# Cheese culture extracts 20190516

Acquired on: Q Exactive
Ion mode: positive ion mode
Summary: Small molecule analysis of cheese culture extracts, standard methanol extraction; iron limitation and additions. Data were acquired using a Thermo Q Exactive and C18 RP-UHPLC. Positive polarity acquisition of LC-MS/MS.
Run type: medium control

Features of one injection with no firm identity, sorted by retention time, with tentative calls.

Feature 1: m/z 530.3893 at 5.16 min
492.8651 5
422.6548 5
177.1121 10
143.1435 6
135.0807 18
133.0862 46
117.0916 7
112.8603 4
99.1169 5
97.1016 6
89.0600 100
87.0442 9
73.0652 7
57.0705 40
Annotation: Fragments: 135.0807 C9H11O+, 133.0862 C6H13O3+, 89.0600 C4H9O2+, 57.0705 C4H9+. [M+NH4]+ of C25H52O10; best candidate, uncertain: CCCCCCCOCCOCCOCCOCCOCCOCCOCCOCCOCCO. Class: Organooxygen compounds.
Possible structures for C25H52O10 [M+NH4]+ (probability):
- CCCCCCCOCCOCCOCCOCCOCCOCCOCCOCCOCCO, p=0.62
- other, p=0.38

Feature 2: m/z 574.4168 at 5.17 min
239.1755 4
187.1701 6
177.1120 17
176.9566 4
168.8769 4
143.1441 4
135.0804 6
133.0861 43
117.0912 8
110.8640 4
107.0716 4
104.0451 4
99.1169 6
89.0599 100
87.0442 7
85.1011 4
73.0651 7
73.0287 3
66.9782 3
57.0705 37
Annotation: Main product ions: 133.0861 C6H13O3+, 89.0599 C4H9O2+, 57.0705 C4H9+. [M+NH4]+ of C27H56O11; best candidate, uncertain: CCCCCCCOCCOCCOCCOCCOCCOCCOCCOCCOCCOCCO. Class: Organooxygen compounds.
Possible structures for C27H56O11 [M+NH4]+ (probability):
- CCCCCCCOCCOCCOCCOCCOCCOCCOCCOCCOCCOCCO, p=0.63
- other, p=0.37

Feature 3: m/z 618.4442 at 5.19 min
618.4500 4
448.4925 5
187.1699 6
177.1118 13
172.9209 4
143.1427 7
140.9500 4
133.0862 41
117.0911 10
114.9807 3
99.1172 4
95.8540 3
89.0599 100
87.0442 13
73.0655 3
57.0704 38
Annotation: Fragment formulas: 177.1118 C8H17O4+, 133.0862 C6H13O3+, 117.0911 C6H13O2+, 89.0599 C4H9O2+, 87.0442 C4H7O2+, 57.0704 C4H9+. [M+NH4]+ of C29H60O12; best candidate, uncertain: CCCCCCCOCCOCCOCCOCCOCCOCCOCCOCCOCCOCCOCCO. Class: Organooxygen compounds.
Possible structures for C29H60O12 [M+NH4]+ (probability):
- CCCCCCCOCCOCCOCCOCCOCCOCCOCCOCCOCCOCCOCCO, p=0.63
- other, p=0.37

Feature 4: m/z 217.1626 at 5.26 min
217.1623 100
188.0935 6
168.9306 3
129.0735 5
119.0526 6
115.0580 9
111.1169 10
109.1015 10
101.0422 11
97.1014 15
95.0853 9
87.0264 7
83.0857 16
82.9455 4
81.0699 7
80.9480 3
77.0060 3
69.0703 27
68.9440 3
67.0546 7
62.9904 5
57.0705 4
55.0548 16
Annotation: Fragments: 83.0857 C6H11+, 69.0703 C5H9+. Likely formula C12H24OS ([M+H]+, ion C12H25OS+).
Possible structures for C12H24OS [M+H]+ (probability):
- CCCCCCCCCCCC=S=O (in silico), p=0.10
- other, p=0.90

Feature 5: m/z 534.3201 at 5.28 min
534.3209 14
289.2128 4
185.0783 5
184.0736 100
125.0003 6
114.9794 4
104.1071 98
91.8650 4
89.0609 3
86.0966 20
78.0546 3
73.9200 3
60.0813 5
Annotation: Main product ions: 184.0736 C5H15NO4P+, 125.0003 C2H6O4P+, 104.1071 C5H14NO+, 86.0966 C5H12N+, 60.0813 C3H10N+. Likely the lipid PC 18:2 (C26H48NO8P, [M+H]+).

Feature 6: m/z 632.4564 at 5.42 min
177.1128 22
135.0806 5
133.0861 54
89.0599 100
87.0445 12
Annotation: Fragments: 177.1128 C8H17O4+, 133.0861 C6H13O3+, 89.0599 C4H9O2+, 87.0445 C4H7O2+. [M+NH4]+ of C30H62O12; best candidate, uncertain: CCCCCCCCOCCOCCOCCOCCOCCOCCOCCOCCOCCOCCOCCO. Class: Organooxygen compounds.
Possible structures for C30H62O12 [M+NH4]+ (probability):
- CCCCCCCCOCCOCCOCCOCCOCCOCCOCCOCCOCCOCCOCCO, p=0.61
- other, p=0.39

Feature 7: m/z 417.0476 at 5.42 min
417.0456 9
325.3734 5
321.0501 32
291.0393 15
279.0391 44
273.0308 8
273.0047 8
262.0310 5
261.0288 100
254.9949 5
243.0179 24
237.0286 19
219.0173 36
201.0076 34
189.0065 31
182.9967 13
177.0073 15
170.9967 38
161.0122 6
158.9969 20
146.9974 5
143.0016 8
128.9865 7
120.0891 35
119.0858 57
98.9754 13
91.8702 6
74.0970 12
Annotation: By mass alone: 119.0858 C9H11+, 74.0970 C4H12N+.

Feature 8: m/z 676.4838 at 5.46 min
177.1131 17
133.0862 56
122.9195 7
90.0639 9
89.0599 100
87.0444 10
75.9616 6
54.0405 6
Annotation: [M+NH4]+ of C32H66O13; best candidate, uncertain: CCCCCCCCOCCOCCOCCOCCOCCOCCOCCOCCOCCOCCOCCOCCO. Class: Organooxygen compounds.
Possible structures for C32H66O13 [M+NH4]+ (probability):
- CCCCCCCCOCCOCCOCCOCCOCCOCCOCCOCCOCCOCCOCCOCCO, p=0.69
- other, p=0.31

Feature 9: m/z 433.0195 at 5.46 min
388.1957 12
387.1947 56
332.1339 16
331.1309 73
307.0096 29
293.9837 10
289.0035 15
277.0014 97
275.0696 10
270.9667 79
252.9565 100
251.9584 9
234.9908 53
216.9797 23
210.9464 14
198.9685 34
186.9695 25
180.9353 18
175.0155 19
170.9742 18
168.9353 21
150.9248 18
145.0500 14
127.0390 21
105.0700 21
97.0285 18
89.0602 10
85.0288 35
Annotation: Losses from the precursor: C6H10O5 to 270.9667, C6H12O6 to 252.9565. By mass alone: 145.0500 C6H9O4+, 127.0390 C6H7O3+, 105.0700 C8H9+, 97.0285 C5H5O2+, 89.0602 C4H9O2+, 85.0288 C4H5O2+.

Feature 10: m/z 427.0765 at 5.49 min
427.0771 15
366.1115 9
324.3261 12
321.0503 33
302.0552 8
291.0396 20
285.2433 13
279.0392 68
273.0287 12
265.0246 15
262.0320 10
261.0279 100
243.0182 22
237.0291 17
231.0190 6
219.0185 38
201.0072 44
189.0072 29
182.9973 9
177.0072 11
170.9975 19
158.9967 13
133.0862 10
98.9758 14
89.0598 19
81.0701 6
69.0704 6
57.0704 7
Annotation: Losses from the precursor: C6H10O5 to 265.0246. By mass alone: 133.0862 C6H13O3+, 89.0598 C4H9O2+, 81.0701 C6H9+, 69.0704 C5H9+, 57.0704 C4H9+.

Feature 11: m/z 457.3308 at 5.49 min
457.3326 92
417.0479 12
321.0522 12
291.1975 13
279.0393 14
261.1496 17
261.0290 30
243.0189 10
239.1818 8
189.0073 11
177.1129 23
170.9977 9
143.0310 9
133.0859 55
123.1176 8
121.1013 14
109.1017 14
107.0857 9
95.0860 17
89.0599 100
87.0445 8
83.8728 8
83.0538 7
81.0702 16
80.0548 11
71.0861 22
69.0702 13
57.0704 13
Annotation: Fragments: 261.1496 C16H21O3+, 71.0861 C5H11+. Best ion formula, uncertain: C29H45O4+.

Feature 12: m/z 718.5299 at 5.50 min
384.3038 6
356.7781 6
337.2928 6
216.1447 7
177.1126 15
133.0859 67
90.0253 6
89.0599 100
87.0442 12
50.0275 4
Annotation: Tentatively CCCCCCCCCCCOCCOCCOCCOCCOCCOCCOCCOCCOCCOCCOCCOCCO or a related isomer (C35H72O13, [M+NH4]+). Class: Organooxygen compounds.
Possible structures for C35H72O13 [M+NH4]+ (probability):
- CCCCCCCCCCCOCCOCCOCCOCCOCCOCCOCCOCCOCCOCCOCCOCCO, p=0.64
- other, p=0.36

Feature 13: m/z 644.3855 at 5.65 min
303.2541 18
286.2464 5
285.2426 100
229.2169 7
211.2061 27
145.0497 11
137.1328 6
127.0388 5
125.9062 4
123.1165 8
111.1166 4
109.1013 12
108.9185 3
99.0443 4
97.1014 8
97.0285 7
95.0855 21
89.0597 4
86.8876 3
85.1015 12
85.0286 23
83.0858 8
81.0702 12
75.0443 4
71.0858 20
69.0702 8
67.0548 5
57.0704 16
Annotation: Fragments: 285.2426 C17H33O3+, 211.2061 C14H27O+. Best ion formula, uncertain: C29H58NO14+.

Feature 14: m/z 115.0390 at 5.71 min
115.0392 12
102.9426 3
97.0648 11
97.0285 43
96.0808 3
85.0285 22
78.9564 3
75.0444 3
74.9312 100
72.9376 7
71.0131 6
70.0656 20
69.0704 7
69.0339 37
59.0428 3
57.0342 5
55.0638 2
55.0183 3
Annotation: Losses from the precursor: H2O to 97.0285, CH2O to 85.0285, CH2O2 to 69.0339. By mass alone: 97.0285 C5H5O2+, 85.0285 C4H5O2+, 71.0131 C3H3O2+, 69.0339 C4H5O+, 57.0342 C3H5O+.

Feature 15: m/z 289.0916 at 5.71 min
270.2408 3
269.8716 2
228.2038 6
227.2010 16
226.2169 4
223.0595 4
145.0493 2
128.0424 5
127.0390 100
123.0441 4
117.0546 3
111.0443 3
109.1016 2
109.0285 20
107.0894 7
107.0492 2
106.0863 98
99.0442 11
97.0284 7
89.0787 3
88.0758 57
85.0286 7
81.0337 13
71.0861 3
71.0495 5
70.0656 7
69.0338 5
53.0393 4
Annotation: Composition C12H17O8+; not identified further. A better scan would help confirm this. Some main peaks are unassigned, so the spectrum may be mixed.

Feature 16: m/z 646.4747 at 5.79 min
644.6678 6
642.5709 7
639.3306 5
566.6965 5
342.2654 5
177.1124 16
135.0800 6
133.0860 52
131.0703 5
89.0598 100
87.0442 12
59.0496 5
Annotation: Main product ions: 342.2654 C19H36NO4+, 177.1124 C8H17O4+, 135.0800 C9H11O+, 133.0860 C6H13O3+, 89.0598 C4H9O2+, 87.0442 C4H7O2+. [M+NH4]+ of C31H64O12; best candidate, uncertain: CCCCCCCCCOCCOCCOCCOCCOCCOCCOCCOCCOCCOCCOCCO. Class: Organooxygen compounds.
Possible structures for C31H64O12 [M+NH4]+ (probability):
- CCCCCCCCCOCCOCCOCCOCCOCCOCCOCCOCCOCCOCCOCCO, p=0.66
- other, p=0.34

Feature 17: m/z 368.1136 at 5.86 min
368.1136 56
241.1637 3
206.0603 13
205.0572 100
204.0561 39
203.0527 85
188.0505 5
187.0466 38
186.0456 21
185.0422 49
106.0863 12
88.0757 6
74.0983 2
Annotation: By mass alone: 106.0863 C4H12NO2+, 88.0757 C4H10NO+.

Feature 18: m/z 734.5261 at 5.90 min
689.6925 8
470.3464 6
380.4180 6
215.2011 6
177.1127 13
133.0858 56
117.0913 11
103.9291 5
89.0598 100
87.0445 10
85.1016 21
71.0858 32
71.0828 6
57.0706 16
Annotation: Main product ions: 133.0858 C6H13O3+, 89.0598 C4H9O2+, 85.1016 C6H13+, 71.0858 C5H11+. Tentatively CCCCCCCCCOCCOCCOCCOCCOCCOCCOCCOCCOCCOCCOCCOCCOCCO or a related isomer (C35H72O14, [M+NH4]+). Class: Organooxygen compounds.
Possible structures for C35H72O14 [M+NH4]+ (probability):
- CCCCCCCCCOCCOCCOCCOCCOCCOCCOCCOCCOCCOCCOCCOCCOCCO, p=0.40
- other, p=0.60

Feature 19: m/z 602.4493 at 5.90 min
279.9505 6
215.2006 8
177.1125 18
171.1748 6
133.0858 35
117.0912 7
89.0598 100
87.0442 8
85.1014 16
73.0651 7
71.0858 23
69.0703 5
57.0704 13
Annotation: Fragment formulas: 133.0858 C6H13O3+, 89.0598 C4H9O2+. [M+NH4]+ of C29H60O11; best candidate, uncertain: CCCCCCCCCOCCOCCOCCOCCOCCOCCOCCOCCOCCOCCO. Class: Organooxygen compounds.
Possible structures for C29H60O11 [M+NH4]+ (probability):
- CCCCCCCCCOCCOCCOCCOCCOCCOCCOCCOCCOCCOCCO, p=0.60
- other, p=0.40
